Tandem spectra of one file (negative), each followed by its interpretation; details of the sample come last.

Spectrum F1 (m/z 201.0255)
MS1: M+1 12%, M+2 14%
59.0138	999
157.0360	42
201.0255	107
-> Formula candidates: C5H13O4S2-, score 0.12. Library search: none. Eluted at 367 s. Energy setting: 77.

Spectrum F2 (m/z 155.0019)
58.0571	48
59.0139	999	C2H3O2- (loss of CH4O3S)
93.0460	94
102.0998	61
109.0410	293
109.0450	47
137.0358	61
-> Tentative composition C3H7O5S-. This scan alone may not settle the call. Estimated probability 0.70. Eluted at 361 s. Energy setting: 77.

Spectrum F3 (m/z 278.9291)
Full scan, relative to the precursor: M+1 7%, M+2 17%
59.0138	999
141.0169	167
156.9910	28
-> Likely salt cluster ion: C4H6O8ClNaK-. Estimated probability 0.97. Eluted at 365 s. Energy setting: 77.

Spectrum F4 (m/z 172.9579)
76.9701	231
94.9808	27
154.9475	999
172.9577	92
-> Neutral losses: H2O to 154.9475. Formula candidates: C5H2ClN2OS-, score 0.26. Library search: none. Eluted at 370 s. Energy setting: 77.

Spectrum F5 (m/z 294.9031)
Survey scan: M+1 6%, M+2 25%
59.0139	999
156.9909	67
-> Likely salt cluster ion: C4H6O8ClK2-. This scan alone may not settle the call. Estimated probability 0.94. Eluted at 355 s. Energy setting: 77.

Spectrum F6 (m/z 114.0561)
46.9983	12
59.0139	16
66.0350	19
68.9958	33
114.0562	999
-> Likely formula C5H9NO2 ([M-H]-, ion C5H8NO2-). Eluted at 357 s. Energy setting: 77.

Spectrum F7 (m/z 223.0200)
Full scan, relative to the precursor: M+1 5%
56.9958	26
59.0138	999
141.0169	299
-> Likely salt cluster ion: C6H9O6Na2-. This scan alone may not settle the call. Estimated probability 0.95. Eluted at 371 s. Energy setting: 77.

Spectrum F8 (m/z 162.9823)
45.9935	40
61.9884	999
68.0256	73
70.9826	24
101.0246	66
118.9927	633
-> Tentative composition C3F5O2-. Much of the strong signal is not assigned to this ion. The spectrum may be mixed. Eluted at 364 s. Energy setting: 77.

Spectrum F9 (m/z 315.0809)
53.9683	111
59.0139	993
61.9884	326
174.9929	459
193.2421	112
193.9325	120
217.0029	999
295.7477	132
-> Tentative composition C16H15N2O3S-. This ion alone may not settle the call. Much of the strong signal is not assigned to this ion. The spectrum may be mixed. Eluted at 355 s. Energy setting: 77.

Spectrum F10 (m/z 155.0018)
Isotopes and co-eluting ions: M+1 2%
59.0139	999	C2H3O2- (loss of CH4O3S)
62.0514	27
72.9931	151	C2HO3- (loss of CH6O2S)
73.0297	31
76.9702	85	CHO2S- (loss of C2H6O3)
109.0409	91
-> Tentative composition C3H7O5S-. This scan alone may not settle the call. Estimated probability 0.70. Eluted at 370 s. Energy setting: 77.

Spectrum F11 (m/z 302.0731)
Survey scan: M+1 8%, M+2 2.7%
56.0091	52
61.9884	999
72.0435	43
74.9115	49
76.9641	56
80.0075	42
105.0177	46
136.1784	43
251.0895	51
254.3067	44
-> Tentative composition C8H16NO11-. This ion alone may not settle the call. Estimated probability 0.72. Eluted at 354 s. Energy setting: 77.

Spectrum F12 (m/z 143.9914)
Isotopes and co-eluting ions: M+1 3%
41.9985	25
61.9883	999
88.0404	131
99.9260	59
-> Likely salt cluster ion: C2H3NO5Na-. This scan alone may not settle the call. Estimated probability 0.95. Eluted at 371 s. Energy setting: 77.

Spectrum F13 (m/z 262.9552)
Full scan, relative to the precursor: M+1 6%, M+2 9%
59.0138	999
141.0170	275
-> Likely salt cluster ion: C4H4O6ClF3Na-. Estimated probability 0.97. Eluted at 369 s. Energy setting: 77.

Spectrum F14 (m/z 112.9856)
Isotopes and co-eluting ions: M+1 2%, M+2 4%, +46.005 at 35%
40.0193	25
68.9958	999	CF3- (loss of CO2)
112.9857	153	precursor
-> [M-H]- of C2HF3O2, probably Trifluoroacetic acid, O=C(O)C(F)(F)F. Likely class: Carboxylic acids and derivatives. Estimated probability 0.82. Eluted at 367 s. Energy setting: 77.
Chance of each structure for C2HF3O2 [M-H]-: Trifluoroacetic acid, O=C(O)C(F)(F)F: 0.82; other: 0.18

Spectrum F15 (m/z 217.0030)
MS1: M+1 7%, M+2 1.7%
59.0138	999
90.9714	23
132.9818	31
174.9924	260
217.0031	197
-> Neutral losses: C2H2O to 174.9924. Small ions: 59.0138 C2H3O2-. Formula: undetermined. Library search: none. Eluted at 367 s. Energy setting: 77.

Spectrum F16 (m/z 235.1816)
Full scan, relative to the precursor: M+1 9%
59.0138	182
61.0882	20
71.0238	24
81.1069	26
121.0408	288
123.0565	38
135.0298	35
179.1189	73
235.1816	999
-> Neutral losses: C4H8 to 179.1189. Small ions: 123.0565 C6H7N2O-. Formula: undetermined. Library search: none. Eluted at 362 s. Energy setting: 77.

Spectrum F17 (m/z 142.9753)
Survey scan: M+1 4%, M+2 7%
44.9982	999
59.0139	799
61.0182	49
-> Likely salt cluster ion: C3H4O4K-. Estimated probability 0.97. Eluted at 361 s. Energy setting: 77.

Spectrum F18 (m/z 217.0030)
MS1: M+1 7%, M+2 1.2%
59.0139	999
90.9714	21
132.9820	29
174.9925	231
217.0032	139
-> Neutral losses: C2H2O to 174.9925. Small ions: 59.0139 C2H3O2-. Formula candidates: C4H11O6P2-, score 0.11. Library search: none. Eluted at 362 s. Energy setting: 77.

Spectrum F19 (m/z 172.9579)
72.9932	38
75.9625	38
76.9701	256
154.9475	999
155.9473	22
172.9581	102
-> Likely inorganic or metal-containing ion. Estimated probability 0.80. Eluted at 355 s. Energy setting: 77.

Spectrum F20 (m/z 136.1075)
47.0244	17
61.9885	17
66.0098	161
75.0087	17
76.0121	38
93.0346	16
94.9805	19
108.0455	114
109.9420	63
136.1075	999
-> Formula: undetermined. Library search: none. Eluted at 365 s. Energy setting: 77.

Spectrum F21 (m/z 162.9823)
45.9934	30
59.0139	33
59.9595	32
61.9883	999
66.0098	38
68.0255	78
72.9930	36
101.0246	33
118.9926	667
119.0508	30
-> Tentative composition C3F5O2-. The call may need more than this one scan. Much of the strong signal is not assigned to this ion. The spectrum may be mixed. Eluted at 369 s. Energy setting: 77.

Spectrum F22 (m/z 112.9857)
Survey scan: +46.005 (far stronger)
40.0193	26
41.9986	22
68.9958	999	CF3- (loss of CO2)
112.9857	166	precursor
-> [M-H]- of C2HF3O2, probably Trifluoroacetic acid, O=C(O)C(F)(F)F. Likely class: Carboxylic acids and derivatives. Estimated probability 0.82. Eluted at 358 s. Energy setting: 77.
Chance of each structure for C2HF3O2 [M-H]-: Trifluoroacetic acid, O=C(O)C(F)(F)F: 0.82; other: 0.18

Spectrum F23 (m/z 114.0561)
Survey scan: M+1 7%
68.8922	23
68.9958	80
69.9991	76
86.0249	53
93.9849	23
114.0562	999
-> Likely formula C5H9NO2 ([M-H]-, ion C5H8NO2-). Eluted at 367 s. Energy setting: 77.

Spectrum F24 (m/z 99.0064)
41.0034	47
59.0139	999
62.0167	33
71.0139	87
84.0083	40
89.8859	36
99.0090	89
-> Small ions: 59.0139 C2H3O2-. Formula: undetermined. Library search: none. Eluted at 367 s. Energy setting: 77.

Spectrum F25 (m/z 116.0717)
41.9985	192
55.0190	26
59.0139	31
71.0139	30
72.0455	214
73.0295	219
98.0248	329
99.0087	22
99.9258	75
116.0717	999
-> Small ions: 73.0295 C3H5O2-, 72.0455 C3H6NO-, 71.0139 C3H3O2-, 59.0139 C2H3O2-, 55.0190 C3H3O-. Formula: undetermined. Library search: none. The spectrum may be mixed. Eluted at 354 s. Energy setting: 77.

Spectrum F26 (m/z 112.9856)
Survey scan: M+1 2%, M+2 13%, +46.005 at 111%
40.0193	28
68.9958	999	CF3- (loss of CO2)
112.9856	162	precursor
-> [M-H]- of C2HF3O2, probably Trifluoroacetic acid, O=C(O)C(F)(F)F. Likely class: Carboxylic acids and derivatives. Estimated probability 0.82. Eluted at 363 s. Energy setting: 77.
Chance of each structure for C2HF3O2 [M-H]-: Trifluoroacetic acid, O=C(O)C(F)(F)F: 0.82; other: 0.18

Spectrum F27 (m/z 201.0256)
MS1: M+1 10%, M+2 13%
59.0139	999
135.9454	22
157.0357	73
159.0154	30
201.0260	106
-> Formula candidates: C5H13O4S2-, score 0.12. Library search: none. Eluted at 362 s. Energy setting: 77.

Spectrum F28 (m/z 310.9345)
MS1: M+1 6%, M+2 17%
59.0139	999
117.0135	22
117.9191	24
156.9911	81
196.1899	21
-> Likely salt cluster ion: C4H10O9PK2-. Estimated probability 0.96. Eluted at 361 s. Energy setting: 77.

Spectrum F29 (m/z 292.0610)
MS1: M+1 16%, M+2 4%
69.9841	311
74.0247	527	C2H4NO2-
99.0566	597	C4H7N2O-
126.1142	328
140.0717	582	C7H10NO2-
155.0829	779	C7H11N2O2-
165.0669	821	C8H9N2O2-
183.0777	485	C8H11N2O3-
227.0677	999	C9H11N2O5- (loss of H3NOS)
230.9321	333
-> Tentative composition C9H14N3O6S-. This scan alone may not settle the call. Estimated probability 0.79. Eluted at 368 s. Energy setting: 77.

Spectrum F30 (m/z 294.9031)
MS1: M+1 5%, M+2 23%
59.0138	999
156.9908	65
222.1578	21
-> Likely salt cluster ion: C4H6O8ClK2-. Estimated probability 0.97. Eluted at 365 s. Energy setting: 77.

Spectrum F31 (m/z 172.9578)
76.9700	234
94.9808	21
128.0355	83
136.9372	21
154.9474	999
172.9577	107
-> Likely inorganic or metal-containing ion. Estimated probability 0.80. Eluted at 365 s. Energy setting: 77.

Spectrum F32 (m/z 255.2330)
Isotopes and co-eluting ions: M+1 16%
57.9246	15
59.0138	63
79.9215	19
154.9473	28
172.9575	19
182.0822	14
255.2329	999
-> Ion formula C16H31O2-; adduct and structure open. Eluted at 371 s. Energy setting: 77.

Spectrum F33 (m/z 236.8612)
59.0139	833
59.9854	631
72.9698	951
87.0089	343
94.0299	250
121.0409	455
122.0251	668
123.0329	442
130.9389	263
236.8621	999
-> Likely inorganic or metal-containing ion. This scan alone may not settle the call. Estimated probability 0.78. Eluted at 356 s. Energy setting: 77.

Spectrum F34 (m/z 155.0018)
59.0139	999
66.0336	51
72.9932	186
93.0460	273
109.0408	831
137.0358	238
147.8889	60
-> Tentative composition C3H7O5S-. This scan alone may not settle the call. Eluted at 356 s. Energy setting: 77.

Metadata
Species: Mus musculus
Acquired on: Thermo orbitrap exploris 240
Run details: time: 24 h; treatment: 13C-labelled BCAA (Leu, Ile, Val) tracer; material: differentiated brown adipocytes; genotype: control (empty vector); chromatography: HILIC; ACQUITY UPLC BEH Amide (100 × 2.1mm, 1.7um); Cell
Project: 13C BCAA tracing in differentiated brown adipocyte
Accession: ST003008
